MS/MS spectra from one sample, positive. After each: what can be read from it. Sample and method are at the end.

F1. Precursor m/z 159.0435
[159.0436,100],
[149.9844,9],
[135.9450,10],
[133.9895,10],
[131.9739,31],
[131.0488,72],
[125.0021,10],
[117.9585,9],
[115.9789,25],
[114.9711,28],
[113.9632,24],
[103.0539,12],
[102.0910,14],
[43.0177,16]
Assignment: Ion formula probably C10H7O2+. tR 12.0 min.

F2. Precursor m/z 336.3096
[319.2832,4] C18H39O4+,
[319.0411,5],
[151.0961,58] C6H15O4+,
[133.0855,32],
[117.0905,4] C6H13O2+,
[107.0699,7] C4H11O3+,
[99.1165,4] C7H15+,
[89.0594,100],
[87.0438,86] C4H7O2+,
[85.1009,22] C6H13+,
[73.0282,5] C3H5O2+,
[71.0853,23] C5H11+,
[59.0490,37] C3H7O+,
[57.0697,32] C4H9+
Assignment: Tentatively Triethylene Glycol Monododecyl Ether, CCCCCCCCCCCCOCCOCCOCCO or a related isomer (C18H38O4, [M+NH4]+). Class: Organooxygen compounds. (p = 0.50). tR 11.8 min.
Ranked candidates for C18H38O4 [M+NH4]+: 50% Triethylene Glycol Monododecyl Ether, CCCCCCCCCCCCOCCOCCOCCO; 50% other

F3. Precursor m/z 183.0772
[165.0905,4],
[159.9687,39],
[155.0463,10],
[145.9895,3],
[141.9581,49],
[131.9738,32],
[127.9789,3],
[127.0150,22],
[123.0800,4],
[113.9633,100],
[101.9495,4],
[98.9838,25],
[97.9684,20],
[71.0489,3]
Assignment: Ion formula probably C6H16O4P+. Some main peaks are unassigned, so the spectrum may be mixed. tR 11.8 min.

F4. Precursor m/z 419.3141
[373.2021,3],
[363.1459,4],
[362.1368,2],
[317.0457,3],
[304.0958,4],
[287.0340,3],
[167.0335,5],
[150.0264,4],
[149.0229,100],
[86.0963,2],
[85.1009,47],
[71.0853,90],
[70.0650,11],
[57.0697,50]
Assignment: Small ions: 85.1009 C6H13+, 71.0853 C5H11+, 70.0650 C4H8N+, 57.0697 C4H9+. tR 11.9 min.

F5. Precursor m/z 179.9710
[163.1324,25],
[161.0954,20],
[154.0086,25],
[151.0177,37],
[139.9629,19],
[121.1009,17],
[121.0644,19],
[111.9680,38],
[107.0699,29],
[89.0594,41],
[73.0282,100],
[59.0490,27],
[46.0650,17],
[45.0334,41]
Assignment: Unassigned. tR 11.9 min.

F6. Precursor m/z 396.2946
[159.1009,2],
[133.0854,3],
[117.0905,4] C6H13O2+,
[116.0703,8],
[102.0627,3],
[101.0593,100] C5H9O2+,
[89.0595,8] C4H9O2+,
[87.0437,38] C4H7O2+,
[86.0962,6],
[85.1010,3],
[71.0853,5] C5H11+,
[70.0649,13],
[59.0490,15] C3H7O+,
[57.0697,4] C4H9+
Assignment: Ion C19H42NO7+, likely [M+NH4]+ of C19H38O7; structure open. (p = 0.84). tR 11.8 min.

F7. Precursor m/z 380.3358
[335.2780,22] C18H39O5+,
[195.1222,44] C8H19O5+,
[177.1114,10],
[151.0961,11] C6H15O4+,
[133.0855,50],
[107.0699,10] C4H11O3+,
[101.0594,19] C5H9O2+,
[89.0594,100],
[87.0438,10] C4H7O2+,
[85.1009,23] C6H13+,
[71.0853,24] C5H11+,
[70.0649,8],
[59.0490,18] C3H7O+,
[57.0697,31] C4H9+
Assignment: [M+NH4]+ of C20H42O5; probably 3,6,9,12-Tetraoxatetracosan-1-ol, CCCCCCCCCCCCOCCOCCOCCOCCO or a near isomer. Class: Organooxygen compounds. (p = 0.77). tR 12.0 min.
Ranked candidates for C20H42O5 [M+NH4]+: 77% 3,6,9,12-Tetraoxatetracosan-1-ol, CCCCCCCCCCCCOCCOCCOCCOCCO; 5% 2-[2-[2-[2-(5-methylundecoxy)ethoxy]ethoxy]ethoxy]ethanol, CCCCCCC(C)CCCCOCCOCCOCCOCCO; 18% other

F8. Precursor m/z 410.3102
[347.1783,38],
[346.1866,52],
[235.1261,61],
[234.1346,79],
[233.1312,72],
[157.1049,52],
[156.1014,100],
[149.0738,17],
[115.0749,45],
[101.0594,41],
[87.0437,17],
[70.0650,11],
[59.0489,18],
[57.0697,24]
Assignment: Small ions: 156.1014 C8H14NO2+, 115.0749 C6H11O2+, 101.0594 C5H9O2+, 87.0437 C4H7O2+, 70.0650 C4H8N+, 59.0489 C3H7O+, 57.0697 C4H9+. tR 11.8 min.

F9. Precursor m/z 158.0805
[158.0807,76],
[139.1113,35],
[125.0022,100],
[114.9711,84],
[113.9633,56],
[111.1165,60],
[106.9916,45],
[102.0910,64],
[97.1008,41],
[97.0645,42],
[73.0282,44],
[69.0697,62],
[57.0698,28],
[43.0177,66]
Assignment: Ion formula probably C7H12NO3+. This spectrum alone may not be enough to confirm it. tR 11.8 min.

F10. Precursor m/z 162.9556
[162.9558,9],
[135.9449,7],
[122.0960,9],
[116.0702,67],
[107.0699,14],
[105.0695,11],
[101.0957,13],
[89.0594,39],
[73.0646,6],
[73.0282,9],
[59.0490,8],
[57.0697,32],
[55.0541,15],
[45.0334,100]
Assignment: No annotation. tR 12.0 min.

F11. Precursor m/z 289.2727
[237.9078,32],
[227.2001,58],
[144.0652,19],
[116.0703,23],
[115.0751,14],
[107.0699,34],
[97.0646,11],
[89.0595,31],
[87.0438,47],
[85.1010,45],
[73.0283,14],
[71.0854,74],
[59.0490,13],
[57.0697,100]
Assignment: Small ions: 107.0699 C4H11O3+, 89.0595 C4H9O2+, 87.0438 C4H7O2+, 85.1010 C6H13+, 73.0283 C3H5O2+, 71.0854 C5H11+, 59.0490 C3H7O+, 57.0697 C4H9+. Often a marker: 89.0595 (polyethylene glycol unit); isomers are possible. tR 11.9 min.

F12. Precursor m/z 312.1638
[266.9099,7],
[248.8997,18],
[239.1482,44] C10H23O6+,
[230.8895,5],
[220.9050,7],
[177.1116,6] C8H17O4+,
[133.0855,41] C6H13O3+,
[101.0594,6] C5H9O2+,
[98.9837,7],
[91.0539,11] C7H7+,
[89.0594,42] C4H9O2+,
[73.0282,100] C3H5O2+,
[59.0490,9] C3H7O+,
[57.0697,5] C4H9+
Assignment: Ion C12H26NO8+, likely [M+NH4]+ of C12H22O8; structure open. (p = 0.78). tR 12.0 min.
Ranked candidates for C12H22O8 [M+NH4]+: 14% O=COCCOCCOCCOCCOCCOC=O (in silico); 7% O=C(O)CCOCCOCCOCCOCCC(=O)O; 79% other

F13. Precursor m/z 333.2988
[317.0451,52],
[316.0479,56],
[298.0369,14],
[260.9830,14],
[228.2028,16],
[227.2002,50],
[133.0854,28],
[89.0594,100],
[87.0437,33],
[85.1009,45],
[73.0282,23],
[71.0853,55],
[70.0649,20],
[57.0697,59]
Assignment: Small ions: 133.0854 C6H13O3+, 89.0594 C4H9O2+, 87.0437 C4H7O2+, 85.1009 C6H13+, 73.0282 C3H5O2+, 71.0853 C5H11+, 70.0649 C4H8N+, 57.0697 C4H9+. Often a marker: 133.0854 (polyethylene glycol unit), 89.0594 (polyethylene glycol unit), 70.0649 (proline immonium); isomers are possible. tR 11.8 min.

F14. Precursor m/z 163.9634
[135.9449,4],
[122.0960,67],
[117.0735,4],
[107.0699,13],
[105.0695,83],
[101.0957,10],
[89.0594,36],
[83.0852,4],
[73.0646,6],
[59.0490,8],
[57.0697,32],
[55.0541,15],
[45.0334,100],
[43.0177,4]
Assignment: Unassigned. tR 12.0 min.

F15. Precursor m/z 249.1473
[249.1481,58] C15H21O3+ precursor,
[231.1373,53] C15H19O2+,
[226.9223,77],
[221.0465,95],
[203.1426,20] C14H19O+,
[193.1216,42] C12H17O2+,
[189.1273,29] C13H17O+,
[161.0955,73] C11H13O+,
[144.9943,23],
[115.0750,56] C6H11O2+,
[101.0594,25] C5H9O2+,
[73.0282,21] C3H5O2+,
[59.0489,100] C3H7O+,
[57.0697,35] C4H9+
Assignment: Ion C15H21O3+, likely [M+H]+ of C15H20O3; structure open. (p = 0.90). tR 11.7 min.

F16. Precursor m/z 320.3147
[219.8750,5],
[171.1375,15] C10H19O2+,
[151.0961,19],
[133.0855,13],
[107.0699,8] C4H11O3+,
[101.0594,12] C5H9O2+,
[90.0627,9],
[89.0594,100],
[85.1009,20] C6H13+,
[73.0282,6] C3H5O2+,
[71.0853,35] C5H11+,
[70.0649,5],
[59.0490,11] C3H7O+,
[57.0697,47] C4H9+
Assignment: Ion formula probably C18H42NO3+. (p = 0.70). tR 11.9 min.
Ranked candidates for C18H38O3 [M+NH4]+: 23% 2-(2-tetradecoxyethoxy)ethanol, CCCCCCCCCCCCCCOCCOCCO; 77% other

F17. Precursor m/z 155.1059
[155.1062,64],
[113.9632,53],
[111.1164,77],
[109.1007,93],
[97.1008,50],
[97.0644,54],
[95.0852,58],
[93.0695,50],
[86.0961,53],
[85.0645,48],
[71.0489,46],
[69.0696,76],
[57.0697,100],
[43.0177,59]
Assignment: Neutral losses: CO2 to 111.1164, CH2O2 to 109.1007, C2H4O2 to 95.0852. Small ions: 111.1164 C8H15+, 109.1007 C8H13+, 97.1008 C7H13+, 97.0644 C6H9O+, 95.0852 C7H11+, 93.0695 C7H9+, 86.0961 C5H12N+, 85.0645 C5H9O+, 71.0489 C4H7O+, 69.0696 C5H9+, 57.0697 C4H9+, 43.0177 C2H3O+. Often a marker: 86.0961 (leucine or isoleucine immonium); isomers are possible. tR 11.7 min.

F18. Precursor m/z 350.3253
[228.2036,5],
[227.2000,61],
[199.1686,5],
[151.0961,20] C6H15O4+,
[133.0858,9],
[101.0594,100] C5H9O2+,
[89.0594,28],
[87.0438,23] C4H7O2+,
[85.1009,12] C6H13+,
[73.0282,5] C3H5O2+,
[71.0853,15] C5H11+,
[59.0490,11] C3H7O+,
[57.0697,20] C4H9+
Assignment: Ion C19H44NO4+, likely [M+NH4]+ of C19H40O4; structure open. Class: Organooxygen compounds. (p = 0.88). tR 11.9 min.
Ranked candidates for C19H40O4 [M+NH4]+: 45% 2-[2-(2-tridecoxyethoxy)ethoxy]ethanol, CCCCCCCCCCCCCOCCOCCOCCO; 5% 2-[2-[2-(11-methyldodecoxy)ethoxy]ethoxy]ethanol, CC(C)CCCCCCCCCCOCCOCCOCCO; 50% other

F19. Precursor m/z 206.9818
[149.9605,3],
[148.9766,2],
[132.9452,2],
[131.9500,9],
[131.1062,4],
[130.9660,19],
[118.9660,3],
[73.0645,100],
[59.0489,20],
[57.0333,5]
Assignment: No confident match or formula. tR 12.0 min.

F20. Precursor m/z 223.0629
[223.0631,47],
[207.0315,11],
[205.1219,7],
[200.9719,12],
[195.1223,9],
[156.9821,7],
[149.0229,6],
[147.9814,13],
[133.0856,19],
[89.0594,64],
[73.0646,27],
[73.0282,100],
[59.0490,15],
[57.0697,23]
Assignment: Small ions: 133.0856 C6H13O3+, 89.0594 C4H9O2+, 73.0646 C4H9O+, 73.0282 C3H5O2+, 59.0490 C3H7O+, 57.0697 C4H9+. Often a marker: 133.0856 (polyethylene glycol unit), 89.0594 (polyethylene glycol unit); isomers are possible. tR 11.9 min.

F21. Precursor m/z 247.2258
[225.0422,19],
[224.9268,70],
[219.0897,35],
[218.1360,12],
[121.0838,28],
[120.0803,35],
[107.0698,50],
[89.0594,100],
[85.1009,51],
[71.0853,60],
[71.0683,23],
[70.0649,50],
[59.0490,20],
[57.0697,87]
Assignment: Small ions: 107.0698 C4H11O3+, 89.0594 C4H9O2+, 85.1009 C6H13+, 71.0853 C5H11+, 59.0490 C3H7O+, 57.0697 C4H9+. Often a marker: 89.0594 (polyethylene glycol unit); isomers are possible. tR 11.8 min.

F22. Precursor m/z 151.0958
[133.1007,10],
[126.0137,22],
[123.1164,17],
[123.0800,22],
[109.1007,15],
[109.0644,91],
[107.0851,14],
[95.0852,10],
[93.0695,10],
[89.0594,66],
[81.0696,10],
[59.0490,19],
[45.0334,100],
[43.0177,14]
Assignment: Ion C6H15O4+, likely [M+H]+ of C6H14O4; structure open. tR 12.0 min.

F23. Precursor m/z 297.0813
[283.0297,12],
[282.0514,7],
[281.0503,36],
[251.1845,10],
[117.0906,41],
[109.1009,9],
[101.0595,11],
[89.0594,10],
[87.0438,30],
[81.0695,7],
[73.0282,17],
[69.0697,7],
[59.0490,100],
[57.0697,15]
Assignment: Small ions: 101.0595 C5H9O2+, 89.0594 C4H9O2+, 87.0438 C4H7O2+, 81.0695 C6H9+, 73.0282 C3H5O2+, 69.0697 C5H9+, 59.0490 C3H7O+, 57.0697 C4H9+. tR 11.9 min.

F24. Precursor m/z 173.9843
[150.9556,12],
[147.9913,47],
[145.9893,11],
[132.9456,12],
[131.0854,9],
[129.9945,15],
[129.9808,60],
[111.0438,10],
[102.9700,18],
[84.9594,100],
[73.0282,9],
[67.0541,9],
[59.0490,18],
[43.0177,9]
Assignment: Neutral losses: CO to 145.9893, CO2 to 129.9945. Small ions: 43.0177 C2H3O+. tR 11.9 min.

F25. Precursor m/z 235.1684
[235.1687,100] C15H23O2+ precursor,
[217.1581,18] C15H21O+,
[189.1633,10] C14H21+,
[179.1426,29] C12H19O+,
[179.1062,7] C11H15O2+,
[159.1163,8] C12H15+,
[159.0648,8],
[158.9974,9],
[157.1056,8],
[156.1014,17],
[149.0959,8] C10H13O+,
[147.1164,11] C11H15+,
[101.0594,32] C5H9O2+,
[57.0697,21] C4H9+
Assignment: Ion C15H23O2+, likely [M+H]+ of C15H22O2; structure open. (p = 0.78). tR 11.9 min.

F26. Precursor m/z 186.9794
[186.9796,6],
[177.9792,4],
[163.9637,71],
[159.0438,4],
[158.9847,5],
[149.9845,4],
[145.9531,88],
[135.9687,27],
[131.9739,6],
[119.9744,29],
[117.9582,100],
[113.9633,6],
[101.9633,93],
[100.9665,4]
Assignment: Reads as inorganic or metal-containing ion. (p = 0.80). tR 12.0 min.

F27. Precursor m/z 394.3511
[338.1478,44],
[322.1340,45],
[227.1998,51],
[195.1217,16] C8H19O5+,
[133.0856,20],
[116.0701,16],
[89.0594,35],
[87.0437,64] C4H7O2+,
[85.1008,13] C6H13+,
[74.0961,14],
[71.0682,12],
[70.0649,100],
[59.0489,20] C3H7O+,
[57.0696,19] C4H9+
Assignment: Ion formula probably C21H48NO5+. (p = 0.55). tR 12.0 min.

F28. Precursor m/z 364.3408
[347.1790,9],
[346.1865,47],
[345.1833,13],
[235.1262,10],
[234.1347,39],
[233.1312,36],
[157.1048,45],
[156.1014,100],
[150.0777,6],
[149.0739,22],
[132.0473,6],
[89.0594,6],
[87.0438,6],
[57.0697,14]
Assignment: Ion formula probably C20H46NO4+. This spectrum alone may not be enough to confirm it. Some main peaks are unassigned, so the spectrum may be mixed. tR 11.8 min.

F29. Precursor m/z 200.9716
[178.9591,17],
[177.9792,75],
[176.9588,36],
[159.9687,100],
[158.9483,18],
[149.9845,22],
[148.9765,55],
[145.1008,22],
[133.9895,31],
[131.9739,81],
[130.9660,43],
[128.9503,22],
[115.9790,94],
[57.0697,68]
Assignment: Reads as inorganic or metal-containing ion. (p = 0.80). tR 11.8 min.

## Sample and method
Organism or sample type: Archangium primigenium
Instrument: Orbitrap Fusion
Method: Orbitrap Fusion
Project: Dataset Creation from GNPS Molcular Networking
